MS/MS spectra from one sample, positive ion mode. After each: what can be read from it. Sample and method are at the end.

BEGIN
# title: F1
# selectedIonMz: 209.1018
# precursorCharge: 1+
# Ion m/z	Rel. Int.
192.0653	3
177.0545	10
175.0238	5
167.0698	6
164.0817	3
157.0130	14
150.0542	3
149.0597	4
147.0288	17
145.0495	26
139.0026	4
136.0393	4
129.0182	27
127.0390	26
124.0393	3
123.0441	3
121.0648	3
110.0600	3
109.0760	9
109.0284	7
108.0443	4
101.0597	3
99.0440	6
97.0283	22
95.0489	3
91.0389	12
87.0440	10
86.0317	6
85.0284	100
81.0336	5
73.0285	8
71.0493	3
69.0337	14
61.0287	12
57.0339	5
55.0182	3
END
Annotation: Ion C8H17O6+, likely [M+H]+ of C8H16O6; structure open. (p = 0.75). It comes off at 0.4 min.
Chance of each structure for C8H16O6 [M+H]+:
- Eleutheroside C, CCOC1OC(CO)C(O)C(O)C1O: 0.31
- 5-ethoxy-2-(hydroxymethyl)oxane-3,4,5-triol, CCOC1(O)COC(CO)C(O)C1O: 0.07
- COCC1(OC)OC(CO)C(O)C1O: 0.04
- something else: 0.58
Fragment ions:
- 57.0339 C3H5O+
- 61.0287 C2H5O2+
- 69.0337 C4H5O+
- 73.0285 C3H5O2+
- 81.0336 C5H5O+
- 85.0284 C4H5O2+
- 87.0440 C4H7O2+
- 91.0389 C3H7O3+
- 97.0283 C5H5O2+
- 99.0440 C5H7O2+
- 109.0284 C6H5O2+
- 127.0390 C6H7O3+ (C2H10O3 lost)
- 129.0182 C5H5O4+ (C3H12O2 lost)
- 145.0495 C6H9O4+ (C2H8O2 lost)
- 147.0288 C5H7O5+ (C3H10O lost)

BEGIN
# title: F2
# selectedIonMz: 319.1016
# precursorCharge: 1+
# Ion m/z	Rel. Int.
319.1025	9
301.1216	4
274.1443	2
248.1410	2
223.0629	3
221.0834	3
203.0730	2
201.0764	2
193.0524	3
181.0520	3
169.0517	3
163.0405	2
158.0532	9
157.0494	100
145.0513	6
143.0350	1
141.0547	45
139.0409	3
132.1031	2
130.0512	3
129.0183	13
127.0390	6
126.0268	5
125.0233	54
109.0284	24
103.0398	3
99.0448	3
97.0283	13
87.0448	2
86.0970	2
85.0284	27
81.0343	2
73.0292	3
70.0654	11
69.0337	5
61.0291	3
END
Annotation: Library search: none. Formula: undetermined. Mass differences fit C6H10O5 to 157.0494. By mass alone: 85.0284 C4H5O2+, 70.0654 C4H8N+. It comes off at 0.4 min.

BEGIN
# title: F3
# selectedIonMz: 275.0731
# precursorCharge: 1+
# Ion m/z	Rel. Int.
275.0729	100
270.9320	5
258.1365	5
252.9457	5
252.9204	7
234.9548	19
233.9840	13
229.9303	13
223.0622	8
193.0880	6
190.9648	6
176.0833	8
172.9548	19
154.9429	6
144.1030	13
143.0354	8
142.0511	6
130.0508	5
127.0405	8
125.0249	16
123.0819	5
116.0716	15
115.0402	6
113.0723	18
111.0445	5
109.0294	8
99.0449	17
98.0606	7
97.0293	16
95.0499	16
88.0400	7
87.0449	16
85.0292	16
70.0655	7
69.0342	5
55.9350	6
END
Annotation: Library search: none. Formula: undetermined. By mass alone: 144.1030 C7H14NO2+, 116.0716 C5H10NO2+, 113.0723 C5H9N2O+, 88.0400 C3H6NO2+, 87.0449 C4H7O2+, 85.0292 C4H5O2+, 70.0655 C4H8N+. Often a marker: 70.0655 (proline immonium); isomers are possible. It comes off at 0.4 min.

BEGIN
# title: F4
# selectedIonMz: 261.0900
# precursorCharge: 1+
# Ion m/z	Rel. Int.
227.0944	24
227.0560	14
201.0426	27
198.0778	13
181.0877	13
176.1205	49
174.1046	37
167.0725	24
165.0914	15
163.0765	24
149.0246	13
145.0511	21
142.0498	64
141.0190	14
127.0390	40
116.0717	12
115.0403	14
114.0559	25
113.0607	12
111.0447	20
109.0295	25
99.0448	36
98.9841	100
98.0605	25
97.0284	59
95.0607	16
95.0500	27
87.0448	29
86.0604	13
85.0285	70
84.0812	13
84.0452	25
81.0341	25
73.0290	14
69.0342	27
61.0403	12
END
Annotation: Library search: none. Formula: undetermined. By mass alone: 142.0498 C6H8NO3+, 116.0717 C5H10NO2+, 114.0559 C5H8NO2+, 95.0607 C5H7N2+, 87.0448 C4H7O2+, 86.0604 C4H8NO+, 85.0285 C4H5O2+, 84.0812 C5H10N+, 84.0452 C4H6NO+, 73.0290 C3H5O2+. Often a marker: 84.0452 (glutamate or glutamine fragment); isomers are possible. It comes off at 0.5 min.

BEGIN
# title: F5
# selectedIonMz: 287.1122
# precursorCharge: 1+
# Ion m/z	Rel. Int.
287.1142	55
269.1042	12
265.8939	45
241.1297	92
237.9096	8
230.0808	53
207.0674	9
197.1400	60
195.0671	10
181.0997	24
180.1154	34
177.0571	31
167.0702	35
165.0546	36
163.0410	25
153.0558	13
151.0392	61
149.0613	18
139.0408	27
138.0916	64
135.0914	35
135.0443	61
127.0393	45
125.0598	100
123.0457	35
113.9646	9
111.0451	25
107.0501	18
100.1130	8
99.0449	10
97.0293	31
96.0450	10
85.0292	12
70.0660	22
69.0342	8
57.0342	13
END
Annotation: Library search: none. Formula: undetermined. Mass differences fit C6H10O5 to 125.0598, C6H12O6 to 107.0501. By mass alone: 111.0451 C6H7O2+, 100.1130 C6H14N+, 85.0292 C4H5O2+, 70.0660 C4H8N+, 57.0342 C3H5O+. Often a marker: 70.0660 (proline immonium); isomers are possible. It comes off at 0.5 min.

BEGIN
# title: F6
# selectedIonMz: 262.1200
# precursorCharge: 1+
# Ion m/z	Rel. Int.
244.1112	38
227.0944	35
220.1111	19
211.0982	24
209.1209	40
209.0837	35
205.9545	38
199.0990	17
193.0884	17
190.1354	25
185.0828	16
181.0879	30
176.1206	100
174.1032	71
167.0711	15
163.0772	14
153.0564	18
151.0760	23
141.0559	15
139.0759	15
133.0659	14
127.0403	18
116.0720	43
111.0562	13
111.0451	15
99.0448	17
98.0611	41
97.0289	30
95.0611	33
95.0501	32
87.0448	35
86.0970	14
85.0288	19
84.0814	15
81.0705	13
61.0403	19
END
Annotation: Ion C13H16N3O3+, likely [M+H]+ of C13H15N3O3; structure open. This scan alone may not settle the call. (p = 0.82). It comes off at 0.5 min.
Fragment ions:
- 81.0705 C6H9+
- 84.0814 C5H10N+
- 85.0288 C4H5O2+
- 86.0970 C5H12N+
- 87.0448 C4H7O2+
- 95.0501 C6H7O+
- 95.0611 C5H7N2+
- 97.0289 C5H5O2+
- 98.0611 C5H8NO+
- 99.0448 C5H7O2+
- 111.0451 C6H7O2+
- 111.0562 C5H7N2O+
- 116.0720 C5H10NO2+
- 127.0403 C6H7O3+
- 133.0659 C9H9O+
- 139.0759 C8H11O2+
- 141.0559 C7H9O3+
- 151.0760 C9H11O2+
- 167.0711 C9H11O3+ (C4H5N3 lost)
- 174.1032 C10H12N3+ (C3H4O3 lost)
- 190.1354 C11H16N3+ (C2O3 lost)

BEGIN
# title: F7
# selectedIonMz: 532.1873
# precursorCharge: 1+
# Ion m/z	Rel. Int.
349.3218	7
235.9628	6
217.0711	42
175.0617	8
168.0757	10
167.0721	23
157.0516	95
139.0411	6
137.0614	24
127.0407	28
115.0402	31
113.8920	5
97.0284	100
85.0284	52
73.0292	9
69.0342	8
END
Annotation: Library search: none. Formula: undetermined. By mass alone: 85.0284 C4H5O2+, 73.0292 C3H5O2+. It comes off at 0.6 min.

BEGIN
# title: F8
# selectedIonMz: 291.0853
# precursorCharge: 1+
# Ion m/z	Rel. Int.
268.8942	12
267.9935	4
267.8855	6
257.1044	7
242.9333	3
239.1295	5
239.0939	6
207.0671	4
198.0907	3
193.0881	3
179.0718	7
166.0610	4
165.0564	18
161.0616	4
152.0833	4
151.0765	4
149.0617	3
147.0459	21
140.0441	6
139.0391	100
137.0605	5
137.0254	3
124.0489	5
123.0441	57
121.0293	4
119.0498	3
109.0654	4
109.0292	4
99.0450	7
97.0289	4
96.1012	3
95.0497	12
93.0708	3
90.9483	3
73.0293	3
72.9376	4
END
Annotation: [M+H]+ of C15H14O6, probably epicatechin, Oc1cc(O)c2c(c1)OC(c1ccc(O)c(O)c1)C(O)C2. Likely class: Flavonoids. (p = 0.80). It comes off at 0.6 min.
Chance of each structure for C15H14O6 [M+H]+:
- epicatechin, Oc1cc(O)c2c(c1)OC(c1ccc(O)c(O)c1)C(O)C2: 0.80
- something else: 0.20
Fragment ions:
- 95.0497 C6H7O+
- 97.0289 C5H5O2+
- 99.0450 C5H7O2+
- 123.0441 C7H7O2+
- 137.0605 C8H9O2+
- 139.0391 C7H7O3+
- 179.0718 C10H11O3+

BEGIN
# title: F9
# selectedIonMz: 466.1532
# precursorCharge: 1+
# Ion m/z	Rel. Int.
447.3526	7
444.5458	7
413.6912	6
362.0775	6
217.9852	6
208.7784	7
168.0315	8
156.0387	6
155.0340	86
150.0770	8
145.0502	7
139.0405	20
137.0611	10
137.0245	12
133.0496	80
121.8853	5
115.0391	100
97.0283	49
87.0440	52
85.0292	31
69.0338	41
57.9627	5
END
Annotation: The ion is C18H28NO13+. This scan alone may not settle the call. (p = 0.96). It comes off at 0.6 min.
Fragment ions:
- 69.0338 C4H5O+
- 85.0292 C4H5O2+
- 87.0440 C4H7O2+
- 97.0283 C5H5O2+
- 115.0391 C5H7O3+
- 133.0496 C5H9O4+
- 137.0245 C7H5O3+
- 137.0611 C8H9O2+
- 145.0502 C6H9O4+
- 150.0770 C5H12NO4+
- 155.0340 C7H7O4+

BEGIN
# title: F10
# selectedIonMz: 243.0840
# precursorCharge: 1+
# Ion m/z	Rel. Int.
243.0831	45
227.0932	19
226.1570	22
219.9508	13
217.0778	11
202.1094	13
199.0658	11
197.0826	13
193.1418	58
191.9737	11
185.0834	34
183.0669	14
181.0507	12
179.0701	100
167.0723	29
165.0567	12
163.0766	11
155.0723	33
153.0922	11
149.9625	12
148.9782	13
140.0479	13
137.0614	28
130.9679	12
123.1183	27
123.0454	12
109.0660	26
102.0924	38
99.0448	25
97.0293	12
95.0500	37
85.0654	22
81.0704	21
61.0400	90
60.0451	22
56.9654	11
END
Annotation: Best ion formula, uncertain: C11H15O6+. This scan alone may not settle the call. It comes off at 0.7 min.

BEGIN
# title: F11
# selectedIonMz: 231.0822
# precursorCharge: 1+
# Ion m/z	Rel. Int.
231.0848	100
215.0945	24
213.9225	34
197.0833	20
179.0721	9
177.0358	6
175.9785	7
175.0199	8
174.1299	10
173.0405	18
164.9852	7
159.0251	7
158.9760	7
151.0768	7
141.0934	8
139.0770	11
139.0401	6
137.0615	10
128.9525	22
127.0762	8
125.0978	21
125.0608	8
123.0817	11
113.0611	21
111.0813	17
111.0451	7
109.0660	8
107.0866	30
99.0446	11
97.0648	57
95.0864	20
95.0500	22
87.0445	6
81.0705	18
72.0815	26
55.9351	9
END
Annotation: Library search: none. Formula: undetermined. Mass differences fit C4H8 to 175.0199. By mass alone: 125.0608 C7H9O2+, 113.0611 C6H9O2+, 111.0451 C6H7O2+, 109.0660 C7H9O+, 107.0866 C8H11+, 95.0864 C7H11+, 87.0445 C4H7O2+, 81.0705 C6H9+, 72.0815 C4H10N+. It comes off at 0.9 min.

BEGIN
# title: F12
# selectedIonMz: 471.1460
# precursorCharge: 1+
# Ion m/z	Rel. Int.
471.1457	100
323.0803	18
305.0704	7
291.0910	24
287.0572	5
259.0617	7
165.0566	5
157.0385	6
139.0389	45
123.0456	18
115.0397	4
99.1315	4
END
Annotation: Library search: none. Formula: undetermined. It comes off at 1.1 min.

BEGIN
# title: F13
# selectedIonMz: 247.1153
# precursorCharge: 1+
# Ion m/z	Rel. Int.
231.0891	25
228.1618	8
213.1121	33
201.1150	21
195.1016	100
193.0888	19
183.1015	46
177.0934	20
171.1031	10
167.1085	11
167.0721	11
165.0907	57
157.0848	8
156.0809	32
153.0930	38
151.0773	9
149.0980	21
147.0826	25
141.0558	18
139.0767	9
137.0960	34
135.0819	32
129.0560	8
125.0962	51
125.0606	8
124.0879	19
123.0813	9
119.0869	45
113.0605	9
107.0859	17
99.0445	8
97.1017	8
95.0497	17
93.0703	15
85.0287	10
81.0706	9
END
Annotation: Best ion formula, uncertain: C11H19O6+. Another ion of the same compound would help confirm this. It comes off at 1.1 min.

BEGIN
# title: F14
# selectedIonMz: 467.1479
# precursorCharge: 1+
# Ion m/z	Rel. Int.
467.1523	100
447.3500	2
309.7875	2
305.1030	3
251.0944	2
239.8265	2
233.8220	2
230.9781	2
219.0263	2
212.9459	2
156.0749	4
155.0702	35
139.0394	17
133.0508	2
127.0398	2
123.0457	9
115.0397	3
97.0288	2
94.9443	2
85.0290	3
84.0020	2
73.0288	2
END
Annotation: Ion C20H28NaO11+, likely [M+Na]+ of C20H28O11; structure open. Another ion of the same compound would help confirm this. (p = 0.70). It comes off at 1.2 min.
Fragment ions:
- 73.0288 C3H5O2+
- 85.0290 C4H5O2+
- 97.0288 C5H5O2+
- 115.0397 C5H7O3+
- 127.0398 C6H7O3+
- 133.0508 C5H9O4+
- 139.0394 C7H7O3+
- 155.0702 C8H11O3+
- 219.0263 C9H8NaO5+
- 305.1030 C16H17O6+
- 467.1523 C20H28NaO11+ precursor

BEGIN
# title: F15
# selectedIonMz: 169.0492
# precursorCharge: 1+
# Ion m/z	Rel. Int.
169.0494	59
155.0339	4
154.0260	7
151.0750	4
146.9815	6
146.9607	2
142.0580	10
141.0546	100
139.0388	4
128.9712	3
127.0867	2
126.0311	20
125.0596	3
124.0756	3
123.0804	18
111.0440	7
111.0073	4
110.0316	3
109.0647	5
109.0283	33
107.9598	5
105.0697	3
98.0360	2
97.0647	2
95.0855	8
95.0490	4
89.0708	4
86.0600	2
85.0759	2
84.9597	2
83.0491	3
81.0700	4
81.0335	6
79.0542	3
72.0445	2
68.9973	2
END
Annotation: Ion C8H9O4+, likely [M+H]+ of C8H8O4; structure open. (p = 0.80). It comes off at 1.3 min.
Chance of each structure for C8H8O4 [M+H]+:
- 2,6-Dimethoxyquinone, COC1=CC(=O)C=C(OC)C1=O: 0.30
- 2,5-Dimethoxy-1,4-benzoquinone, COC1=CC(=O)C(OC)=CC1=O: 0.17
- 4,5-dimethoxycyclohexa-3,5-diene-1,2-dione, COC1=CC(=O)C(=O)C=C1OC: 0.09
- 3,5-dimethoxycyclohexa-3,5-diene-1,2-dione, COC1=CC(=O)C(=O)C(OC)=C1: 0.05
- something else: 0.39
Fragment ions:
- 81.0335 C5H5O+ (C3H4O3 lost)
- 109.0283 C6H5O2+ (C2H4O2 lost)
- 111.0440 C6H7O2+ (C2H2O2 lost)
- 141.0546 C7H9O3+ (CO lost)
- 169.0494 C8H9O4+ precursor

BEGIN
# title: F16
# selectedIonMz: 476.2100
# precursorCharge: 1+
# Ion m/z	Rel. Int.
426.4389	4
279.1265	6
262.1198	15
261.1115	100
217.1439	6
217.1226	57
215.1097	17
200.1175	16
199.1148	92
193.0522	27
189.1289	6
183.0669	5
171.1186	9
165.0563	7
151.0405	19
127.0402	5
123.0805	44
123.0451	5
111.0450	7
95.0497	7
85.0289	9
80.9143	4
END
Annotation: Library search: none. Formula candidates: C25H34NO6S+ (score 0.30, explains 100%). By mass alone: 85.0289 C4H5O2+. It comes off at 1.4 min.

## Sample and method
Organism or sample type: Homo sapiens
MS platform: Q Exactive
Preparation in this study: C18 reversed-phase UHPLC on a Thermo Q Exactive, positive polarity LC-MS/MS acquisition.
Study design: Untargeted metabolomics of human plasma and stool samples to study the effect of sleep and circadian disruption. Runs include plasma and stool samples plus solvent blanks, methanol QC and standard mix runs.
Sample metadata: method: C18 RP-UHPLC, positive mode, Q Exactive; material: feces
Project: ONR HumanStudy
Tags: Sleep
MassIVE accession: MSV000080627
